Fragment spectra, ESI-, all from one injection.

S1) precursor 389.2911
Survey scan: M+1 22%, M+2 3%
+++ (above 20% of base peak): 59.0135 [C2H3O2-]
Interpretation: Ion formula C21H41O6-; adduct and structure open. This scan alone may not settle the call. RT 1.3 min. Energy setting: 35.

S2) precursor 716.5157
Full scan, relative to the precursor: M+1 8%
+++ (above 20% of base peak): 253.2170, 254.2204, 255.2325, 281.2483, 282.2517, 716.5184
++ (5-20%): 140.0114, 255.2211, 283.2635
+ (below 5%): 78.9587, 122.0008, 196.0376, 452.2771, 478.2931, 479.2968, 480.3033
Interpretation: A weak lead: PE 34:2, C39H74NO8P, [M-H]-. The selected precursor is its M+2 isotope peak. RT 1.3 min. Energy setting: 35.

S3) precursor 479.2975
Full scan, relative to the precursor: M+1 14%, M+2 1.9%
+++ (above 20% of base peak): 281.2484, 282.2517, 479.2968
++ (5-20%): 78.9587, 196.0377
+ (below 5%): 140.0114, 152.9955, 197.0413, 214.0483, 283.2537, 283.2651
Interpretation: Ion formula C23H45NO7P-; adduct and structure open. The selected precursor is its M+1 isotope peak. RT 1.3 min. Energy setting: 35.

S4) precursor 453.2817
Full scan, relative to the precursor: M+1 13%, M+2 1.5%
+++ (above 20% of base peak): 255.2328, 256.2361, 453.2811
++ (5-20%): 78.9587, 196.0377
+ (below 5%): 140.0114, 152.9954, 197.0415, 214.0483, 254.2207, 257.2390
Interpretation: Ion formula C21H43NO7P-; adduct and structure open. The selected precursor is its M+1 isotope peak. RT 1.3 min. Energy setting: 35.

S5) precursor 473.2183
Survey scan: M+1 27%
+++ (above 20% of base peak): 59.0135 [C2H3O2-]
+ (below 5%): 209.2332
Interpretation: Tentative composition C26H33O8-. RT 1.3 min. Energy setting: 35.

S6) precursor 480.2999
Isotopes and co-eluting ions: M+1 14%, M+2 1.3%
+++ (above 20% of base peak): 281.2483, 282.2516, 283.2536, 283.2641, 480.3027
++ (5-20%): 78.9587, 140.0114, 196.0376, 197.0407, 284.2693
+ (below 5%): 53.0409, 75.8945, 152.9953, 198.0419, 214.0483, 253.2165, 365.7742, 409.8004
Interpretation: Tentative composition C23H45NO7P-. The selected precursor is its M+2 isotope peak. RT 1.3 min. Energy setting: 35.

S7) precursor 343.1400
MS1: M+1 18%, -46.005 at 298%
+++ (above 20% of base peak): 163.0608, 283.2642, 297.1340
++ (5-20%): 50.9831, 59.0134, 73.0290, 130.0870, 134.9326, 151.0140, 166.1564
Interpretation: Ion formula C16H23O8-; adduct and structure open. Another ion of the same compound would help confirm this. Much of the strong signal is not assigned to this ion. RT 1.4 min. Energy setting: 35.

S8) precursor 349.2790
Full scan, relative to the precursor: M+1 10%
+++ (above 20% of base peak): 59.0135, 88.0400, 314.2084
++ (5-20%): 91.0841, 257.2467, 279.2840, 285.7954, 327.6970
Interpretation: Tentative composition C18H38NO5-. The selected precursor is its M+1 isotope peak. RT 1.4 min. Energy setting: 35.

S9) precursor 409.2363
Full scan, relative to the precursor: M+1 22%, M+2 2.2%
+++ (above 20% of base peak): 78.9587 [O3P-], 152.9954 [C3H6O5P-]
++ (5-20%): 59.0134 [C2H3O2-], 409.2357 [C19H38O7P- (precursor)]
+ (below 5%): 66.0746, 96.9692, 99.0488, 127.9891, 140.9820, 150.9797, 171.0061, 188.1521, 319.3198
Interpretation: Probably LPA 16:0, C19H39O7P, as [M-H]-. RT 1.4 min. Energy setting: 35.

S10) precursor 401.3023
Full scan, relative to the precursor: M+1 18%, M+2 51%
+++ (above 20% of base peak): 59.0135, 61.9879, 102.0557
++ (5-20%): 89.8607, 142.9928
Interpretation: Ranked ion formulas (unconfirmed): C21H41N2O5-, score 0.81. Assuming C21H41N2O5-: assigned ions: 102.0557 C4H8NO2-, 59.0135 C2H3O2-. RT 1.4 min. Energy setting: 35.

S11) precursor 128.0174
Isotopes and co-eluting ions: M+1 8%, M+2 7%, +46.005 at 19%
+++ (above 20% of base peak): 57.9753 [CNS- (C4H6O lost)], 57.9872, 59.0134, 80.0524, 101.0063 [C4H5OS- (HCN lost)]
Interpretation: C5H6NOS-; most likely C5H7NOS as [M-H]-. No structure assigned. This scan alone may not settle the call. RT 1.4 min. Energy setting: 35.

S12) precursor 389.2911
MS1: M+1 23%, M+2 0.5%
+++ (above 20% of base peak): 59.0135 [C2H3O2-]
+ (below 5%): 173.5424, 173.5561
Interpretation: Ion formula C21H41O6-; adduct and structure open. This scan alone may not settle the call. RT 1.4 min. Energy setting: 35.

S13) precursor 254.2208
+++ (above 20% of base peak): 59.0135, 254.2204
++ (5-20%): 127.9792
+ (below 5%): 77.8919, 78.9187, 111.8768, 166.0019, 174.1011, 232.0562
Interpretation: Tentative composition C16H29O2-. The selected precursor is its M+1 isotope peak. RT 1.4 min. Energy setting: 35.

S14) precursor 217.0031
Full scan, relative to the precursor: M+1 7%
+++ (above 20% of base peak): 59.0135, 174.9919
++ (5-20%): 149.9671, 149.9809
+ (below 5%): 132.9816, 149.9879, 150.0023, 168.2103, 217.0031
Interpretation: Precursor loses C2H2O to 174.9919. Ranked ion formulas (unconfirmed): C4H11O6P2-, score 0.11. RT 1.4 min. Energy setting: 35.

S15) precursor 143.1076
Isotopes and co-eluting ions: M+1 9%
+++ (above 20% of base peak): 59.0135 [C2H3O2- (C6H12 lost)], 143.1073 [C8H15O2- (precursor)]
+ (below 5%): 64.0346, 80.9163, 99.9253
Interpretation: C8H15O2-; most likely C8H16O2 as [M-H]-. No structure assigned. RT 1.4 min. Energy setting: 35.
Structure candidates for C8H16O2 [M-H]-, most likely first: Hexyl acetate, CCCCCCOC(C)=O: 0.09; octanoate, CCCCCCCC(=O)O: 0.09; something else: 0.82

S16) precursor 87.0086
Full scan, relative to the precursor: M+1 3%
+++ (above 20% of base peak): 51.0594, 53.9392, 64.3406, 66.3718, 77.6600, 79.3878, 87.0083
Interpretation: Tentative composition C3H3O3-. May be an in-source fragment. Much of the strong signal is not assigned to this ion. RT 1.4 min. Energy setting: 35.

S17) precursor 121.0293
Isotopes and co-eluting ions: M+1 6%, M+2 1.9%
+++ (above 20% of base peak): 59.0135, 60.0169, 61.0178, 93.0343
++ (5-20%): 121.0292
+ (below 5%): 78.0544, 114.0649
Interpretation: C7H5O2-; most likely C7H6O2 as [M-H]-. No structure assigned. RT 1.4 min. Energy setting: 35.

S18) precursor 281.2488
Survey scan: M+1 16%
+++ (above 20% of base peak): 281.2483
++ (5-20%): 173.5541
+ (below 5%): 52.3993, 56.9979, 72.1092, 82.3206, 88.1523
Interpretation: Tentative composition C18H33O2-. This scan alone may not settle the call. RT 1.5 min. Energy setting: 35.

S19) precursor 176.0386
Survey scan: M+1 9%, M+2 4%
+++ (above 20% of base peak): 73.9938, 98.0242 [C4H4NO2- (C2H6OS lost)], 110.8494, 154.0142
Interpretation: C6H10NO3S-; most likely C6H11NO3S as [M-H]-. No structure assigned. RT 1.5 min. Energy setting: 35.
Structure candidates for C6H11NO3S [M-H]-, most likely first: N-formyl-l-methionine, CSCCC(NC=O)C(=O)O: 0.32; COC(=O)C(CS)NC(C)=O: 0.04; something else: 0.64

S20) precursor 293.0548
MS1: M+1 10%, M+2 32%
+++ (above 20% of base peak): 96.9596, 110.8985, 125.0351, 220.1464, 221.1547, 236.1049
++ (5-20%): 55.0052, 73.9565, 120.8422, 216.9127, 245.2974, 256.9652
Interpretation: Tentative composition C10H14ClN2O6-. This scan alone may not settle the call. Much of the strong signal is not assigned to this ion. RT 1.5 min. Energy setting: 35.

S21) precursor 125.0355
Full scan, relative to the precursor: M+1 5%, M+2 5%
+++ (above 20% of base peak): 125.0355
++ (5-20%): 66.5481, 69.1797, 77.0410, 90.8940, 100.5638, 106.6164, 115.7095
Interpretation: Tentative composition C5H5N2O2-. This scan alone may not settle the call. RT 1.5 min. Energy setting: 35.

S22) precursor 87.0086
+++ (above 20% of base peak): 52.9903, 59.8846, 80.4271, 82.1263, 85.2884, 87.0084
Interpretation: Tentative composition C3H3O3-. May be an in-source fragment. Much of the strong signal is not assigned to this ion. RT 1.5 min. Energy setting: 35.

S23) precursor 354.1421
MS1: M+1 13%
+++ (above 20% of base peak): 162.0781 [C7H8N5-]
++ (5-20%): 59.0135 [C2H3O2-]
+ (below 5%): 66.0241, 85.8887, 103.1353, 108.9014, 161.1527, 163.0818, 230.9050, 277.2191, 333.9780
Interpretation: C14H20N5O6-; most likely C12H17N5O4 as [M+CH3COO]-. No structure assigned. RT 1.5 min. Energy setting: 35.
Structure candidates for C12H17N5O4 [M+CH3COO]-, most likely first: N6,N6-Dimethyladenosine, CN(C)c1ncnc2c1ncn2C1OC(CO)C(O)C1O: 0.18; n6-ethyladenosine, CCNc1ncnc2c1ncn2C1OC(CO)C(O)C1O: 0.04; something else: 0.78

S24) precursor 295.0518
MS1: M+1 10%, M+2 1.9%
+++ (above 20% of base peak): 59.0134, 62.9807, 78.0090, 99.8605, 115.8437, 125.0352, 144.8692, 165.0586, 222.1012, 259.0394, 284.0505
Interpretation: Tentative composition C10H14ClN2O6-. The selected precursor is its M+2 isotope peak. RT 1.5 min. Energy setting: 35.

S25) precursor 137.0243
+++ (above 20% of base peak): 93.0342 [C6H5O- (CO2 lost)], 99.9254
++ (5-20%): 93.0454
+ (below 5%): 127.9577, 137.0234 [C7H5O3- (precursor)]
Interpretation: C7H5O3-; most likely C7H6O3 as [M-H]-. No structure assigned. This scan alone may not settle the call. The spectrum may be mixed. RT 1.5 min. Energy setting: 35.
Structure candidates for C7H6O3 [M-H]-, most likely first: Salicylic acid, O=C(O)c1ccccc1O: 0.27; 4-Hydroxybenzoic acid, O=C(O)c1ccc(O)cc1: 0.11; 3-(furan-3-yl)prop-2-enoic acid, O=C(O)C=Cc1ccoc1: 0.06; something else: 0.56

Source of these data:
Organism: Vibrio cholerae
Instrument: Thermo Fusion Orbitrap
This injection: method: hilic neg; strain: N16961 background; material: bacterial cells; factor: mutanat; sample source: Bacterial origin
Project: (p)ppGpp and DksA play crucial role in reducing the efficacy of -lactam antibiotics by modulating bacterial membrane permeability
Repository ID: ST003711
